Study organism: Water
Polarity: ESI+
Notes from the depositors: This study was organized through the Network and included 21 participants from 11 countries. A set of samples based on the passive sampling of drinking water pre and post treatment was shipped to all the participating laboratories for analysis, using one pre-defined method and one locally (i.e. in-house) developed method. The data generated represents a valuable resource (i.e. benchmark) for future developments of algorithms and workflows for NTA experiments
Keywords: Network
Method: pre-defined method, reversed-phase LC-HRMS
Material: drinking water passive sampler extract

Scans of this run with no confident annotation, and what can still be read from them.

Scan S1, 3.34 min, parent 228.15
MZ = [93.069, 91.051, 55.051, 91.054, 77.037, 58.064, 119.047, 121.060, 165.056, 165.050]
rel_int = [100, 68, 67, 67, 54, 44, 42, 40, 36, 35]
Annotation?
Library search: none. No formula scored well. Fragments with one fitting formula: 91.054 C7H7+. Commonly read as 91.054 (benzyl or tropylium), though other structures fit.

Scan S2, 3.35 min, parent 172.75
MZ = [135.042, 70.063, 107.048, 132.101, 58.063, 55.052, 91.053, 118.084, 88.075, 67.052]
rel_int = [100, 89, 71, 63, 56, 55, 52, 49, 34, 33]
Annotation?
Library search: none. No formula scored well.

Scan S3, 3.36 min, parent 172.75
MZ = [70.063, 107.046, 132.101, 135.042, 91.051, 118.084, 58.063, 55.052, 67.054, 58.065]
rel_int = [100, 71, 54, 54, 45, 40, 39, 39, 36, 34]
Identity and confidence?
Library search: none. No formula scored well.

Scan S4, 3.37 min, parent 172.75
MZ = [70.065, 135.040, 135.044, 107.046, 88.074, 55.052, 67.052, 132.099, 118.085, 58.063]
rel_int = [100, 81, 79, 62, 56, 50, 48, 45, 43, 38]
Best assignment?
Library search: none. No formula scored well.

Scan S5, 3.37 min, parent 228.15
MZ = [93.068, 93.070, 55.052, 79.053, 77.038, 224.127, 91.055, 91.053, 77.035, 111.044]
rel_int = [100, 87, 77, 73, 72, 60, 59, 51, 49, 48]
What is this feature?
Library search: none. No formula scored well. Fragments with one fitting formula: 93.070 C7H9+, 77.038 C6H5+.

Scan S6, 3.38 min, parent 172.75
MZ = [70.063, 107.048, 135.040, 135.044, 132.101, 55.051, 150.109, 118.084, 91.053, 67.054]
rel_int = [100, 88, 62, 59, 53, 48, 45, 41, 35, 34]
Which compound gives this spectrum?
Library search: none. No formula scored well.

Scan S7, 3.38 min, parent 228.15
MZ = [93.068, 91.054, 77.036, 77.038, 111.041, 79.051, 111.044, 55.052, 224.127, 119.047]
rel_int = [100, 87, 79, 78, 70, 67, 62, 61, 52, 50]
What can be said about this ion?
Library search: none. No formula scored well. Fragments with one fitting formula: 91.054 C7H7+, 77.038 C6H5+. Commonly read as 91.054 (benzyl or tropylium), though other structures fit.

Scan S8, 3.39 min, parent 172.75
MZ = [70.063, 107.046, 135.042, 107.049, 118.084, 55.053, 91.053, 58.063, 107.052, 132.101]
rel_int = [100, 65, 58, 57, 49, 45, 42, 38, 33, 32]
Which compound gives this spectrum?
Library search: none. No formula scored well.

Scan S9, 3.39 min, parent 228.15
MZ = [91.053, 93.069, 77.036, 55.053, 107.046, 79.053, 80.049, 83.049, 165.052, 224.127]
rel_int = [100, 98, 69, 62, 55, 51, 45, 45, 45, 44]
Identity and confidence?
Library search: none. No formula scored well.

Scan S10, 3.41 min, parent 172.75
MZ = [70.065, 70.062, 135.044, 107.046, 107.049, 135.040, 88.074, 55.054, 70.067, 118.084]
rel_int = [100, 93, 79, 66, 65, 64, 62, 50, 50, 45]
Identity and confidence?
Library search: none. No formula scored well.

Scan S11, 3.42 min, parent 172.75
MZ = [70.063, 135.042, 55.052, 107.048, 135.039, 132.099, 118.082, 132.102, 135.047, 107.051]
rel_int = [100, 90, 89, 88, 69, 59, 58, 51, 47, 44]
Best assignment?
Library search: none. No formula scored well.

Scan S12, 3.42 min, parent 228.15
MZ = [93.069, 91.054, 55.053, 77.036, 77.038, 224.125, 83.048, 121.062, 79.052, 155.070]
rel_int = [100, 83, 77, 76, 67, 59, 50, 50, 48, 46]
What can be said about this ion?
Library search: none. No formula scored well. Fragments with one fitting formula: 91.054 C7H7+, 77.038 C6H5+. Commonly read as 91.054 (benzyl or tropylium), though other structures fit.

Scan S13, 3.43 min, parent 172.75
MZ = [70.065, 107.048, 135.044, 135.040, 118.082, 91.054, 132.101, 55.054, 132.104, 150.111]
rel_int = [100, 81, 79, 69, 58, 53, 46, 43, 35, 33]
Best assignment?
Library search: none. No formula scored well.

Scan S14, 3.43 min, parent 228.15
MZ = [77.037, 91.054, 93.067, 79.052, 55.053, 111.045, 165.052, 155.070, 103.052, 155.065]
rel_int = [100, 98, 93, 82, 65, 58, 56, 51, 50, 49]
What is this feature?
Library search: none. No formula scored well. Fragments with one fitting formula: 91.054 C7H7+. Commonly read as 91.054 (benzyl or tropylium), though other structures fit.

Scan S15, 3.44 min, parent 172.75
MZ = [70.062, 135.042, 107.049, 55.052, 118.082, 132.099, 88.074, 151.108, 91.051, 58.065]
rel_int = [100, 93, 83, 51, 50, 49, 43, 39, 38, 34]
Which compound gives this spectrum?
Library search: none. No formula scored well.

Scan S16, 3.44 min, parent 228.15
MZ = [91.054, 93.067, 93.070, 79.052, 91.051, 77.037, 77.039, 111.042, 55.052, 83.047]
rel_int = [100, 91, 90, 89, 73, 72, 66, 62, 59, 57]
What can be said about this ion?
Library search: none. No formula scored well. Fragments with one fitting formula: 93.070 C7H9+.

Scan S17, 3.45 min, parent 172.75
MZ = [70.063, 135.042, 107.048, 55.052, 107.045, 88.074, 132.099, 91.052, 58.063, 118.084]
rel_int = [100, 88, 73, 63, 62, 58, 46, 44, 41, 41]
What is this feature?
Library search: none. No formula scored well.

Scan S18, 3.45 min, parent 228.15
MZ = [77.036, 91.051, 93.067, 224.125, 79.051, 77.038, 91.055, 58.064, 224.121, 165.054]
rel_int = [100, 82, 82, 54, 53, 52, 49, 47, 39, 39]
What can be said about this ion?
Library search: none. No formula scored well.

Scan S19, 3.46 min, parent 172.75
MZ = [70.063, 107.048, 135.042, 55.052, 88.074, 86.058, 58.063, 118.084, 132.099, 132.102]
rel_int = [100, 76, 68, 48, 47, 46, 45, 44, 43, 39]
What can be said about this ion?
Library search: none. No formula scored well.

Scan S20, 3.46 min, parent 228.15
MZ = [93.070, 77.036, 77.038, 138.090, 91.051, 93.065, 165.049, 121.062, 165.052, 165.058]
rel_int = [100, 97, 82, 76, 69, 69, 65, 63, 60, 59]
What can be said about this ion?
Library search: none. No formula scored well. Fragments with one fitting formula: 93.070 C7H9+, 77.038 C6H5+.

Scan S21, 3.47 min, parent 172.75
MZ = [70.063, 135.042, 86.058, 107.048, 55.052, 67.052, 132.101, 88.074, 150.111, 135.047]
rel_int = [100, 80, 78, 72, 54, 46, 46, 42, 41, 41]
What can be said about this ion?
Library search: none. No formula scored well.

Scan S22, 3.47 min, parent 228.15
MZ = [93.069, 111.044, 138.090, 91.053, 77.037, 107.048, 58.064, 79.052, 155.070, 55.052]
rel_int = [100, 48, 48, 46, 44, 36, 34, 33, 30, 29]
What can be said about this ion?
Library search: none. No formula scored well.

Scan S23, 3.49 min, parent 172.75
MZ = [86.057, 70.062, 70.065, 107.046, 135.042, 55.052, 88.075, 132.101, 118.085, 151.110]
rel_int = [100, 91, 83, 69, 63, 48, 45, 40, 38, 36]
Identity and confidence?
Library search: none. No formula scored well.

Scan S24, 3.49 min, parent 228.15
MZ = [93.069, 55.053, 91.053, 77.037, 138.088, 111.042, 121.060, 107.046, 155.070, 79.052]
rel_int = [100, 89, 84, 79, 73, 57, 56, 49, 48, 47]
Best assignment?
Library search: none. No formula scored well.

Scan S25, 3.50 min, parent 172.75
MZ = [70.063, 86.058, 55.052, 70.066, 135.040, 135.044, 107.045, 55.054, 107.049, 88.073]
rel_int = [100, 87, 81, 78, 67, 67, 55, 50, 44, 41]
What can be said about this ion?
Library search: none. No formula scored well.

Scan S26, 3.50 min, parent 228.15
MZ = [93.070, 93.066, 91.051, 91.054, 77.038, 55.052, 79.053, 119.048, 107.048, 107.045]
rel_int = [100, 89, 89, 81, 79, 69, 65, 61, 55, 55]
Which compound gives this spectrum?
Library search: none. No formula scored well. Fragments with one fitting formula: 93.070 C7H9+, 91.054 C7H7+, 77.038 C6H5+. Commonly read as 91.054 (benzyl or tropylium), though other structures fit.

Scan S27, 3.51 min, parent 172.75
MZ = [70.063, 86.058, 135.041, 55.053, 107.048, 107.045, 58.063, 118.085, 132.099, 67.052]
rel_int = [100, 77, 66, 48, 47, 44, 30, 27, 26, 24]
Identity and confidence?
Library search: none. No formula scored well.

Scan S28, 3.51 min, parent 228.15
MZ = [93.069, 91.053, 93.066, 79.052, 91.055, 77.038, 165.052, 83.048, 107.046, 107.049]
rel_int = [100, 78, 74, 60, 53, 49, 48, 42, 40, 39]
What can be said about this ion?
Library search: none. No formula scored well. Fragments with one fitting formula: 77.038 C6H5+.

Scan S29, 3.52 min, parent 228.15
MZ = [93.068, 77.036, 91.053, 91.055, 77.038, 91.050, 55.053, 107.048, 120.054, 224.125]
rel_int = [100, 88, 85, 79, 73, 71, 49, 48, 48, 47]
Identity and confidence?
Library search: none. No formula scored well. Fragments with one fitting formula: 77.038 C6H5+.

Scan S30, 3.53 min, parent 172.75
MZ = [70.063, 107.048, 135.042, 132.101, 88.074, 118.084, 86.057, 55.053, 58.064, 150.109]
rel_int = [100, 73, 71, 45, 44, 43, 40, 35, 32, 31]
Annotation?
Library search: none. No formula scored well.

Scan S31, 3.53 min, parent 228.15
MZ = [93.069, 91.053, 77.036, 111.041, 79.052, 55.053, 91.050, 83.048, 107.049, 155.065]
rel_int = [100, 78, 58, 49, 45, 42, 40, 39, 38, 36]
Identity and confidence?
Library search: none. No formula scored well.

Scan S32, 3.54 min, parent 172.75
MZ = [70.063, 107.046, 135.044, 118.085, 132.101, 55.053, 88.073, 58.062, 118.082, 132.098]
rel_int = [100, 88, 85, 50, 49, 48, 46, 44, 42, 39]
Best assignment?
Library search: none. No formula scored well.

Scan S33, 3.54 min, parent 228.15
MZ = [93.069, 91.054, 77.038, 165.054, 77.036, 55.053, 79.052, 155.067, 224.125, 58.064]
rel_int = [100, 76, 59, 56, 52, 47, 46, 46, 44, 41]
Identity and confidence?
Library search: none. No formula scored well. Fragments with one fitting formula: 91.054 C7H7+, 77.038 C6H5+. Commonly read as 91.054 (benzyl or tropylium), though other structures fit.

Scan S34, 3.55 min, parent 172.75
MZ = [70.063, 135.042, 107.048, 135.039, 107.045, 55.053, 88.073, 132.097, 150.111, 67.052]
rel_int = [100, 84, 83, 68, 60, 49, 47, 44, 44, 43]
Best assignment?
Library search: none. No formula scored well.
